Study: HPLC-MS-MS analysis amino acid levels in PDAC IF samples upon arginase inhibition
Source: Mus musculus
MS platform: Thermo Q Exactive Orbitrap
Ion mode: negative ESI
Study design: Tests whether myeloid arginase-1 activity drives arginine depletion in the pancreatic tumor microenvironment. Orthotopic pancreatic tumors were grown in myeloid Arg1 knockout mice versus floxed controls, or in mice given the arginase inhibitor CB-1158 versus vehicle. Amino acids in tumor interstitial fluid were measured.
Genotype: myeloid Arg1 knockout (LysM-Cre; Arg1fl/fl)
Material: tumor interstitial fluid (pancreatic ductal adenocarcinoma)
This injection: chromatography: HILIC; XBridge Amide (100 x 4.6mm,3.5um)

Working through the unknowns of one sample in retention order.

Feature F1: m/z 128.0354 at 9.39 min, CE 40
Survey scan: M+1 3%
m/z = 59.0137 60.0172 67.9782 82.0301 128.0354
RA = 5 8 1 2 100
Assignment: Tentative composition C5H6NO3-.

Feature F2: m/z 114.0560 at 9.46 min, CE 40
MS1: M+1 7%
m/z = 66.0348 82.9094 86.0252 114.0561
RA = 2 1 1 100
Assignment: Likely formula C5H9NO2 ([M-H]-, ion C5H8NO2-).
Ranked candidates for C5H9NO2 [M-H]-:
  Pleurocybellaziridin, CC1(C)NC1C(=O)O, p=0.12
  N-Allylglycine, C=CCNCC(=O)O, p=0.04
  not listed, p=0.84
Assigned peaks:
  66.0348: C4H4N- (loss of CH4O2)
  86.0252: C3H4NO2- (loss of C2H4)
  114.0561: precursor

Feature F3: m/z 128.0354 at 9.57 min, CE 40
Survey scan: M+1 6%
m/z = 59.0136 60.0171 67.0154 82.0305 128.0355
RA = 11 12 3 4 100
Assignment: Tentative composition C5H6NO3-.
Assigned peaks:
  59.0136: C2H3O2- (loss of C3H3NO)
  82.0305: C4H4NO- (loss of CH2O2)
  128.0355: precursor

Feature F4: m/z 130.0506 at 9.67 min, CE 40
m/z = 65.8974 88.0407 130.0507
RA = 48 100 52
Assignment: The ion is C5H8NO3-. A better scan would help confirm this. The spectrum may be mixed.
Assigned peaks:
  88.0407: C3H6NO2- (loss of C2H2O)
  130.0507: precursor

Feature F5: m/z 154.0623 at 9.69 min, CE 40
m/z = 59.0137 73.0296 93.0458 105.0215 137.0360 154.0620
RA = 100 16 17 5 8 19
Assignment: Tentative composition C6H8N3O2-.
Assigned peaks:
  59.0137: C2H3O2- (loss of C4H5N3)
  73.0296: C3H5O2- (loss of C3H3N3)
  93.0458: C5H5N2- (loss of CH3NO2)
  137.0360: C6H5N2O2- (loss of NH3)
  154.0620: precursor

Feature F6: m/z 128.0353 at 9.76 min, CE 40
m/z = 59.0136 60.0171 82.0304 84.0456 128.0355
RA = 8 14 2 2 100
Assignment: Tentative composition C5H6NO3-.

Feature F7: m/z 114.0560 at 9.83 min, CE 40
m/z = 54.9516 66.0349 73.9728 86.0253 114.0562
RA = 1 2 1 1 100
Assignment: Likely formula C5H9NO2 ([M-H]-, ion C5H8NO2-).
Ranked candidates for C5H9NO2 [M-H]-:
  Pleurocybellaziridin, CC1(C)NC1C(=O)O, p=0.12
  N-Allylglycine, C=CCNCC(=O)O, p=0.05
  not listed, p=0.83
Assigned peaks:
  66.0349: C4H4N- (loss of CH4O2)
  86.0253: C3H4NO2- (loss of C2H4)
  114.0562: precursor

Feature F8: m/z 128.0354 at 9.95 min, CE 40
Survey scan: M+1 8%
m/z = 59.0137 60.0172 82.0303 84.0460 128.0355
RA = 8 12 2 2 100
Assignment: Tentative composition C5H6NO3-.
